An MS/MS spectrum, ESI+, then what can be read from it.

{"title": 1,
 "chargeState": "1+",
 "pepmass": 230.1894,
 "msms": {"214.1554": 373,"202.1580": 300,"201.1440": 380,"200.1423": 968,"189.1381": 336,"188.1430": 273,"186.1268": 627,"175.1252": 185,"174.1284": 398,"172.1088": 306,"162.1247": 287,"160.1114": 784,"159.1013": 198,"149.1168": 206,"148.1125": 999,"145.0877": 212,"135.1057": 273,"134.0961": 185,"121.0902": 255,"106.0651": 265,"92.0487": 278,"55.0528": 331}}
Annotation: Ion formula probably C16H24N+. Retention 107 s.
Peak formulas, by exact mass: 55.0528 C4H7+ | 92.0487 C6H6N+ | 106.0651 C7H8N+ | 134.0961 C9H12N+ (loss of C7H12) | 148.1125 C10H14N+ (loss of C6H10) | 160.1114 C11H14N+ (loss of C5H10) | 174.1284 C12H16N+ (loss of C4H8) | 186.1268 C13H16N+ (loss of C3H8) | 188.1430 C13H18N+ (loss of C3H6) | 200.1423 C14H18N+ (loss of C2H6) | 202.1580 C14H20N+ (loss of C2H4)
Possible structures for C16H23N [M+H]+ (probability): 10% CC1(C)CCN2CCC(C)(C)c3cccc1c32 | 4% 2-(4-ethylcyclohexen-1-yl)-3,5,6-trimethylpyridine, CCC1CC=C(c2nc(C)c(C)cc2C)CC1 | 86% not listed

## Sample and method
Species named by the depositors: Marine sponges, algae and tunicates
Study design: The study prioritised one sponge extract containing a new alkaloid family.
Method: UPLC-QTOF MS/MS, Agilent 6545
Material: marine sponge n-BuOH extract
Extract: n-BuOH partition of EtOH extract
Study: Marine Specimens Lab
